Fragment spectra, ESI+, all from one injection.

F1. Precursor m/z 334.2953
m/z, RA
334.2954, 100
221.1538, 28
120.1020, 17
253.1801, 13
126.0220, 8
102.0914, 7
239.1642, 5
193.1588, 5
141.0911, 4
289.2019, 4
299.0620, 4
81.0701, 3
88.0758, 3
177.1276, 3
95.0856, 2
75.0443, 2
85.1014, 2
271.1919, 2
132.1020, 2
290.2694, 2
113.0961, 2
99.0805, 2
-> Ion formula probably C18H40NO4+. A better scan would help confirm this. RT = 486 s

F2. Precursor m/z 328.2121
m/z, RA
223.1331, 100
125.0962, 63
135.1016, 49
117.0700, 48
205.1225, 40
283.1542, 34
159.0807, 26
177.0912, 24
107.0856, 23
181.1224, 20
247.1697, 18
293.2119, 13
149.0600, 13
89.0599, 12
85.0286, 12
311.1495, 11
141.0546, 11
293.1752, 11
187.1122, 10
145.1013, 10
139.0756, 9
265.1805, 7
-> Ion C17H30NO5+, likely [M+NH4]+ of C17H26O5; structure open. Confidence 0.82. RT = 486 s.
Annotated peaks: 85.0286 C4H5O2+ | 107.0856 C8H11+ | 117.0700 C9H9+ | 125.0962 C8H13O+ | 135.1016 C6H15O3+ | 139.0756 C8H11O2+ | 141.0546 C7H9O3+ | 145.1013 C11H13+ | 149.0600 C9H9O2+ | 159.0807 C11H11O+ | 177.0912 C11H13O2+ | 181.1224 C11H17O2+ | 223.1331 C13H19O3+ | 247.1697 C16H23O2+ (CH7NO3 lost) | 265.1805 C16H25O3+ (CH5NO2 lost) | 283.1542 C15H23O5+ (C2H7N lost) | 293.1752 C17H25O4+ (H2O + NH3 lost)

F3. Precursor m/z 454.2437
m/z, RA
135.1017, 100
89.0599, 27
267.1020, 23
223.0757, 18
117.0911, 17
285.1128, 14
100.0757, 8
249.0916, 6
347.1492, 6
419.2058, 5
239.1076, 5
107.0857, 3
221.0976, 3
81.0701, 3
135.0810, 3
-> Ion formula probably C23H36NO8+. Confidence 0.52. RT = 480 s.
Annotated peaks: 89.0599 C4H9O2+ | 117.0911 C6H13O2+ | 135.1017 C6H15O3+ | 223.0757 C15H11O2+ | 239.1076 C16H15O2+ | 249.0916 C17H13O2+ | 419.2058 C23H31O7+ (H2O + NH3 lost)

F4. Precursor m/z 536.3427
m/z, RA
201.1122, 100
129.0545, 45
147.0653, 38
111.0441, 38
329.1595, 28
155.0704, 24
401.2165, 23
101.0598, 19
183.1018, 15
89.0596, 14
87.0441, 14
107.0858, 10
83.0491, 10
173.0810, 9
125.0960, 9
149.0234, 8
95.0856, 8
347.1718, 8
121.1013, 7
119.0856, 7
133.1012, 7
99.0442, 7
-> Ion C26H50NO10+, likely [M+NH4]+ of C26H46O10; structure open. Confidence 0.79. RT = 491 s.
Annotated peaks: 83.0491 C5H7O+ | 87.0441 C4H7O2+ | 89.0596 C4H9O2+ | 95.0856 C7H11+ | 99.0442 C5H7O2+ | 101.0598 C5H9O2+ | 107.0858 C8H11+ | 111.0441 C6H7O2+ | 119.0856 C9H11+ | 121.1013 C9H13+ | 125.0960 C8H13O+ | 129.0545 C6H9O3+ | 133.1012 C10H13+ | 147.0653 C6H11O4+ | 149.0234 C8H5O3+ | 155.0704 C8H11O3+ | 173.0810 C8H13O4+ | 183.1018 C10H15O3+ | 201.1122 C10H17O4+

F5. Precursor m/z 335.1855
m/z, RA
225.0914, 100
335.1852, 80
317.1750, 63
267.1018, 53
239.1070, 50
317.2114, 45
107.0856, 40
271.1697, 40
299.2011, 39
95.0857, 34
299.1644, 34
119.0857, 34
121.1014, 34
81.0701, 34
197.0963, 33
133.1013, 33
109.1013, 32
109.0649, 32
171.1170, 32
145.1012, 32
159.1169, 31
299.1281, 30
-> Ion formula probably C19H27O5+. Confidence 0.82. RT = 464 s.
Annotated peaks: 81.0701 C6H9+ | 95.0857 C7H11+ | 107.0856 C8H11+ | 109.0649 C7H9O+ | 109.1013 C8H13+ | 119.0857 C9H11+ | 121.1014 C9H13+ | 133.1013 C10H13+ | 145.1012 C11H13+ | 159.1169 C12H15+ | 171.1170 C13H15+ | 239.1070 C16H15O2+ (C3H12O3 lost) | 271.1697 C18H23O2+ (CH2O2 + H2O lost) | 299.1644 C19H23O3+ (2 H2O lost) | 317.1750 C19H25O4+ (H2O lost) | 335.1852 C19H27O5+ (precursor)

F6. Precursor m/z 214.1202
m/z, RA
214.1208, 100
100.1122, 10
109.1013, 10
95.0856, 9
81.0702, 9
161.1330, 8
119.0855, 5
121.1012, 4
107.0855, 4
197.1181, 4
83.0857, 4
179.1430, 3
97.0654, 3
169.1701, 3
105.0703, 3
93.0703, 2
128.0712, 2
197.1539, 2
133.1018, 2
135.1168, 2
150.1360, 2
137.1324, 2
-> Ion formula probably C12H17NNaO+. A better scan would help confirm this. Confidence 0.78. RT = 477 s.
Annotated peaks: 81.0702 C6H9+ | 83.0857 C6H11+ | 93.0703 C7H9+ | 95.0856 C7H11+ | 97.0654 C6H9O+ | 100.1122 C6H14N+ | 105.0703 C8H9+ | 107.0855 C8H11+ | 109.1013 C8H13+ | 119.0855 C9H11+ (C3H6NNaO lost) | 121.1012 C9H13+ (C3H4NNaO lost) | 133.1018 C10H13+ (C2H4NNaO lost) | 135.1168 C10H15+ (C2H2NNaO lost) | 137.1324 C10H17+ (C2NNaO lost) | 161.1330 C12H17+ (NNaO lost) | 197.1181 C12H16NNa+• | 214.1208 C12H17NNaO+ (precursor)

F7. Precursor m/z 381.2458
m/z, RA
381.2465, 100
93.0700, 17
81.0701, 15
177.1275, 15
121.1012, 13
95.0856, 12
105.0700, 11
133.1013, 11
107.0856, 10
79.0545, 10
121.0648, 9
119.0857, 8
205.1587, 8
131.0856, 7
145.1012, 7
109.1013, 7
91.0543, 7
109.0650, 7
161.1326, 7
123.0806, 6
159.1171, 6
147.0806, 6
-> Formula candidates: C22H37O3S+, score 0.55. Under C22H37O3S+: assigned ions: 205.1587 C14H21O+, 177.1275 C12H17O+, 161.1326 C12H17+, 159.1171 C12H15+, 147.0806 C10H11O+, 145.1012 C11H13+, 133.1013 C10H13+, 131.0856 C10H11+, 123.0806 C8H11O+, 121.1012 C9H13+, 121.0648 C8H9O+, 119.0857 C9H11+, 109.1013 C8H13+, 109.0650 C7H9O+, 107.0856 C8H11+, 105.0700 C8H9+, 95.0856 C7H11+, 93.0700 C7H9+, 91.0543 C7H7+, 81.0701 C6H9+, 79.0545 C6H7+. RT = 479 s

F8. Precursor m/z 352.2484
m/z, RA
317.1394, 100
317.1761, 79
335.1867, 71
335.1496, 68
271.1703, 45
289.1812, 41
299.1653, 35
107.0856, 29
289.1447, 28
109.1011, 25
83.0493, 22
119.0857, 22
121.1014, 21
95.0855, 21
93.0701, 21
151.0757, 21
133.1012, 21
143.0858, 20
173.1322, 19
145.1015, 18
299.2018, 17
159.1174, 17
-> Ion C20H34NO4+, likely [M+NH4]+ of C20H30O4; structure open. Confidence 0.89. RT = 480 s.
Annotated peaks: 83.0493 C5H7O+ | 93.0701 C7H9+ | 95.0855 C7H11+ | 107.0856 C8H11+ | 109.1011 C8H13+ | 119.0857 C9H11+ | 121.1014 C9H13+ | 133.1012 C10H13+ | 143.0858 C11H11+ | 145.1015 C11H13+ | 151.0757 C9H11O2+ | 159.1174 C12H15+ | 173.1322 C13H17+ | 271.1703 C18H23O2+ (C2H11NO2 lost) | 299.2018 C20H27O2+ (2 H2O + NH3 lost)

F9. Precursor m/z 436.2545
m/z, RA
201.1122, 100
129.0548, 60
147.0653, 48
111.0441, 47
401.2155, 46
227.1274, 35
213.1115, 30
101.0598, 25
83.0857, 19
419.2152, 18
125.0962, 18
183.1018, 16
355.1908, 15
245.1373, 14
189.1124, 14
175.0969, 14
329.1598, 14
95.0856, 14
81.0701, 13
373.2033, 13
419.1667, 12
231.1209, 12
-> Tentatively (AA-BD)2 linear, O=C(O)CCCCC(=O)OCCCCOC(=O)CCCCC(=O)OCCCCO (C20H34O9, [M+NH4]+). Confidence 0.58. RT = 455 s.
Annotated peaks: 81.0701 C6H9+ | 83.0857 C6H11+ | 95.0856 C7H11+ | 101.0598 C5H9O2+ | 111.0441 C6H7O2+ | 125.0962 C8H13O+ | 129.0548 C6H9O3+ | 147.0653 C6H11O4+ | 175.0969 C8H15O4+ | 183.1018 C10H15O3+ | 189.1124 C9H17O4+ | 201.1122 C10H17O4+ | 213.1115 C11H17O4+ | 227.1274 C12H19O4+
Chance of each structure for C20H34O9 [M+NH4]+: 58% (AA-BD)2 linear, O=C(O)CCCCC(=O)OCCCCOC(=O)CCCCC(=O)OCCCCO | 42% none of these

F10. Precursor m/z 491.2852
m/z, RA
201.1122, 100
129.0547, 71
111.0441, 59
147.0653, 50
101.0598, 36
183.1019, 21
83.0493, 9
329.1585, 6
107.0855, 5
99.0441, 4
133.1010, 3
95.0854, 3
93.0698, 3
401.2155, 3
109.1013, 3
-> Likely O=C(CCCCC(=O)OCCCCOC(=O)CCCCC(=O)OCCCCO)OCCCCO (C24H42O10, [M+H]+). Confidence 0.71. RT = 492 s.
Annotated peaks: 83.0493 C5H7O+ | 99.0441 C5H7O2+ | 101.0598 C5H9O2+ | 107.0855 C8H11+ | 111.0441 C6H7O2+ | 129.0547 C6H9O3+ | 147.0653 C6H11O4+ | 183.1019 C10H15O3+ | 201.1122 C10H17O4+
Chance of each structure for C24H42O10 [M+H]+: 71% O=C(CCCCC(=O)OCCCCOC(=O)CCCCC(=O)OCCCCO)OCCCCO | 29% none of these

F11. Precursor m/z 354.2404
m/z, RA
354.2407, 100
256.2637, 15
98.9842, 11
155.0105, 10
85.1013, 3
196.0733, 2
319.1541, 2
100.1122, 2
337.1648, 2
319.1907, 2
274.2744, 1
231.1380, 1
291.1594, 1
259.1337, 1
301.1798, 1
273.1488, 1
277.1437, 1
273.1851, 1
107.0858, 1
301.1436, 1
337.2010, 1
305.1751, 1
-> Reads as calcium adduct ion (CaC15H37N3O2Na+). Confidence 0.51. RT = 475 s

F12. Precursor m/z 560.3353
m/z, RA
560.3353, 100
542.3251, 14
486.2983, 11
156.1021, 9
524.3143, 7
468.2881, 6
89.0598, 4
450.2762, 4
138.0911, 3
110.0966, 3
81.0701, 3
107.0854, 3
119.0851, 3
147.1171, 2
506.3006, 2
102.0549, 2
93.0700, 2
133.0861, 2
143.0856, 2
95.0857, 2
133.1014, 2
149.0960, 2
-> Formula candidates: C28H51NO8P+, score 0.82. If right, neutral C28H50NO8P, [M+H]+. Under C28H51NO8P+: fragment formulas: 542.3251 C28H49NO7P+, 524.3143 C28H47NO6P+, 486.2983 C25H45NO6P+, 468.2881 C25H43NO5P+, 450.2762 C25H41NO4P+, 156.1021 C8H14NO2+, 149.0960 C10H13O+, 147.1171 C11H15+, 143.0856 C11H11+, 138.0911 C8H12NO+, 133.1014 C10H13+, 119.0851 C9H11+, 110.0966 C7H12N+, 107.0854 C8H11+, 102.0549 C4H8NO2+, 95.0857 C7H11+, 93.0700 C7H9+, 81.0701 C6H9+. Neutral losses: H2O to 542.3251, 2 H2O to 524.3143. RT = 461 s

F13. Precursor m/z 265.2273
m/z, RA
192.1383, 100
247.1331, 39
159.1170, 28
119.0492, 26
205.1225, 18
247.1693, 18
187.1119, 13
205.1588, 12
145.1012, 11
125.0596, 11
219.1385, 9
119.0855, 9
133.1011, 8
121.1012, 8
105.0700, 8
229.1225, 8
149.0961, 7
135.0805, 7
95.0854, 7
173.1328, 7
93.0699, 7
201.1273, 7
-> Low-mass fragments fit 149.0961 C10H13O+, 135.0805 C9H11O+, 133.1011 C10H13+, 121.1012 C9H13+, 119.0855 C9H11+, 105.0700 C8H9+, 95.0854 C7H11+, 93.0699 C7H9+. RT = 477 s

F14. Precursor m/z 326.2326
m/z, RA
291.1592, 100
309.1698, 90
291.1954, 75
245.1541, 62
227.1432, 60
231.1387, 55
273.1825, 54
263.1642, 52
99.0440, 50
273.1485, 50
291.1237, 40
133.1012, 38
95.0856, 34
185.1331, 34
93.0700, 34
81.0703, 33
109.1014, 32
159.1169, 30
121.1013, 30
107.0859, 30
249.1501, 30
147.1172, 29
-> Ion formula probably C18H32NO4+. Confidence 0.72. RT = 475 s.
Annotated peaks: 81.0703 C6H9+ | 93.0700 C7H9+ | 95.0856 C7H11+ | 99.0440 C5H7O2+ | 107.0859 C8H11+ | 109.1014 C8H13+ | 121.1013 C9H13+ | 133.1012 C10H13+ | 147.1172 C11H15+ | 159.1169 C12H15+ | 227.1432 C16H19O+ (C2H13NO3 lost) | 231.1387 C15H19O2+ (C3H13NO2 lost) | 245.1541 C16H21O2+ (C2H11NO2 lost) | 263.1642 C16H23O3+ (C2H9NO lost) | 291.1954 C18H27O3+ (H2O + NH3 lost)

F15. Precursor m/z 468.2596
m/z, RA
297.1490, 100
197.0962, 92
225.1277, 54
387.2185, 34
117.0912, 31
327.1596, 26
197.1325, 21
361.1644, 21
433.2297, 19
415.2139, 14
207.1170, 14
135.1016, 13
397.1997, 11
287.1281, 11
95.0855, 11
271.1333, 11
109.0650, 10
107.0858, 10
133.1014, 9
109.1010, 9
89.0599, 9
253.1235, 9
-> Ion C24H38NO8+, likely [M+NH4]+ of C24H34O8; structure open. A better scan would help confirm this. Confidence 0.91. RT = 459 s.
Annotated peaks: 89.0599 C4H9O2+ | 95.0855 C7H11+ | 107.0858 C8H11+ | 109.0650 C7H9O+ | 109.1010 C8H13+ | 117.0912 C6H13O2+ | 133.1014 C10H13+ | 135.1016 C6H15O3+ | 197.0962 C14H13O+ | 197.1325 C15H17+ | 207.1170 C16H15+ | 225.1277 C16H17O+ | 253.1235 C17H17O2+

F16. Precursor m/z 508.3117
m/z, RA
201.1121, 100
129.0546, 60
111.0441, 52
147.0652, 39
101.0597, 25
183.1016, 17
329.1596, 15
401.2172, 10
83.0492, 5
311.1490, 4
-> Likely O=C(CCCCC(=O)OCCCCOC(=O)CCCCC(=O)OCCCCO)OCCCCO (C24H42O10, [M+NH4]+). Class: Carboxylic acids and derivatives. Confidence 0.78. RT = 491 s.
Annotated peaks: 83.0492 C5H7O+ | 101.0597 C5H9O2+ | 111.0441 C6H7O2+ | 129.0546 C6H9O3+ | 147.0652 C6H11O4+ | 183.1016 C10H15O3+ | 201.1121 C10H17O4+
Chance of each structure for C24H42O10 [M+NH4]+: 78% O=C(CCCCC(=O)OCCCCOC(=O)CCCCC(=O)OCCCCO)OCCCCO | 22% none of these

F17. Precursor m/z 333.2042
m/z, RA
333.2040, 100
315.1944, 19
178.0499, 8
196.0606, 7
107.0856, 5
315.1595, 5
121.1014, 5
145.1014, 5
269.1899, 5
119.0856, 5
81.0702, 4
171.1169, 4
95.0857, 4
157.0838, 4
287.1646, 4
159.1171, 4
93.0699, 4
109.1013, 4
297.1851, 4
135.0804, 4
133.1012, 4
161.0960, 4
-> Ion formula probably C18H30NaO4+. The call may need more than this one scan. Confidence 0.63. RT = 489 s.
Annotated peaks: 81.0702 C6H9+ | 93.0699 C7H9+ | 95.0857 C7H11+ | 107.0856 C8H11+ | 109.1013 C8H13+ | 119.0856 C9H11+ | 121.1014 C9H13+ | 133.1012 C10H13+ | 135.0804 C9H11O+ | 145.1014 C11H13+ | 157.0838 C6H14NaO3+ | 159.1171 C12H15+ | 161.0960 C11H13O+ | 171.1169 C13H15+ | 315.1944 C18H28NaO3+ (H2O lost) | 333.2040 C18H30NaO4+ (precursor)

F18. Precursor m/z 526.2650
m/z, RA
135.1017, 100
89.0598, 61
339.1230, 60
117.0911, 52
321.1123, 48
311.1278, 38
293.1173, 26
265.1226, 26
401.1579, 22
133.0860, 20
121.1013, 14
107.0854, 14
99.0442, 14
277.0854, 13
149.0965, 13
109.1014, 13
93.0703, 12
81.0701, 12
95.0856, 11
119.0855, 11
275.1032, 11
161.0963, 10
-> Ion C26H40NO10+, likely [M+NH4]+ of C26H36O10; structure open. Confidence 0.86. RT = 458 s.
Annotated peaks: 81.0701 C6H9+ | 89.0598 C4H9O2+ | 93.0703 C7H9+ | 95.0856 C7H11+ | 99.0442 C5H7O2+ | 107.0854 C8H11+ | 109.1014 C8H13+ | 117.0911 C6H13O2+ | 119.0855 C9H11+ | 121.1013 C9H13+ | 133.0860 C6H13O3+ | 135.1017 C6H15O3+ | 149.0965 C10H13O+ | 161.0963 C11H13O+ | 265.1226 C18H17O2+ | 277.0854 C18H13O3+

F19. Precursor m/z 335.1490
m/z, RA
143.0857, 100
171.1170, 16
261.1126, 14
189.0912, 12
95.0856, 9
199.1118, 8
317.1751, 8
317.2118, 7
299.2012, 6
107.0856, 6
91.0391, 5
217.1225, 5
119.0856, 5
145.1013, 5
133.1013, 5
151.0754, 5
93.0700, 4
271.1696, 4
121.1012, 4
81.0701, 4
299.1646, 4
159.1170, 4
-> Ion formula probably C18H23O6+. Confidence 0.75. RT = 468 s.
Annotated peaks: 81.0701 C6H9+ | 91.0391 C3H7O3+ | 93.0700 C7H9+ | 95.0856 C7H11+ | 107.0856 C8H11+ | 119.0856 C9H11+ | 121.1012 C9H13+ | 133.1013 C10H13+ | 143.0857 C11H11+ | 145.1013 C11H13+ | 151.0754 C9H11O2+ | 159.1170 C12H15+ | 171.1170 C13H15+ | 189.0912 C12H13O2+ | 199.1118 C14H15O+ | 217.1225 C14H17O2+ | 261.1126 C15H17O4+ (C3H6O2 lost)

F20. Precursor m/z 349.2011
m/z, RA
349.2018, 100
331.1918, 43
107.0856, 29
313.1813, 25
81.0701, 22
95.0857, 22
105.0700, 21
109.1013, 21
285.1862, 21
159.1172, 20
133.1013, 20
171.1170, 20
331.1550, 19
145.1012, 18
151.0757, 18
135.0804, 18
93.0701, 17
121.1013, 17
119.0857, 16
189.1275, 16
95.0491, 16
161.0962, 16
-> Ion C20H29O5+, likely [M+H]+ of C20H28O5; structure open. Confidence 0.71. RT = 480 s.
Annotated peaks: 81.0701 C6H9+ | 93.0701 C7H9+ | 95.0491 C6H7O+ | 95.0857 C7H11+ | 105.0700 C8H9+ | 107.0856 C8H11+ | 109.1013 C8H13+ | 119.0857 C9H11+ | 121.1013 C9H13+ | 133.1013 C10H13+ | 135.0804 C9H11O+ | 145.1012 C11H13+ | 151.0757 C9H11O2+ | 159.1172 C12H15+ | 161.0962 C11H13O+ | 171.1170 C13H15+ | 189.1275 C13H17O+ | 349.2018 C20H29O5+ (precursor)

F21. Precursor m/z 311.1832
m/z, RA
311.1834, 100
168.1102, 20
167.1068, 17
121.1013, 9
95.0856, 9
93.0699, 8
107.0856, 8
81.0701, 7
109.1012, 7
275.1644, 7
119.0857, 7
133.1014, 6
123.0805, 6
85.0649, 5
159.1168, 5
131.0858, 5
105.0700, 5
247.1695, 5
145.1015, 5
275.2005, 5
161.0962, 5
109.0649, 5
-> Ion C15H28NaO5+, likely [M+Na]+ of C15H28O5; structure open. Another ion of the same compound would help confirm this. Confidence 0.81. RT = 467 s.
Annotated peaks: 81.0701 C6H9+ | 85.0649 C5H9O+ | 93.0699 C7H9+ | 95.0856 C7H11+ | 105.0700 C8H9+ | 107.0856 C8H11+ | 109.0649 C7H9O+ | 109.1012 C8H13+ | 119.0857 C9H11+ | 121.1013 C9H13+ | 123.0805 C8H11O+ | 131.0858 C10H11+ | 133.1014 C10H13+ | 145.1015 C11H13+ | 159.1168 C12H15+ | 161.0962 C11H13O+ | 167.1068 C10H15O2+ | 311.1834 C15H28NaO5+ (precursor)

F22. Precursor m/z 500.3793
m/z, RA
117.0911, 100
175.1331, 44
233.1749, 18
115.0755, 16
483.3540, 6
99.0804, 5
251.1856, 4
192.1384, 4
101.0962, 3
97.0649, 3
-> Likely PPG (8), CC(O)COC(C)COC(C)COC(C)COC(C)COC(C)COC(C)COC(C)CO (C24H50O9, [M+NH4]+). Class: Organooxygen compounds. Confidence 0.76. RT = 477 s.
Annotated peaks: 99.0804 C6H11O+ | 115.0755 C6H11O2+ | 117.0911 C6H13O2+ | 175.1331 C9H19O3+ | 233.1749 C12H25O4+ | 483.3540 C24H51O9+ (NH3 lost)
Chance of each structure for C24H50O9 [M+NH4]+: 76% PPG (8), CC(O)COC(C)COC(C)COC(C)COC(C)COC(C)COC(C)COC(C)CO | 5% OCCCOCCCOCCCOCCCOCCCOCCCOCCCOCCCO | 4% CC(O)COC(C)COC(C)COC(C)COCC(C)OCC(C)OCC(C)OCC(C)O | 15% none of these

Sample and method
Source given for the study: environmental samples
Mass spectrometer: Q Exactive
Study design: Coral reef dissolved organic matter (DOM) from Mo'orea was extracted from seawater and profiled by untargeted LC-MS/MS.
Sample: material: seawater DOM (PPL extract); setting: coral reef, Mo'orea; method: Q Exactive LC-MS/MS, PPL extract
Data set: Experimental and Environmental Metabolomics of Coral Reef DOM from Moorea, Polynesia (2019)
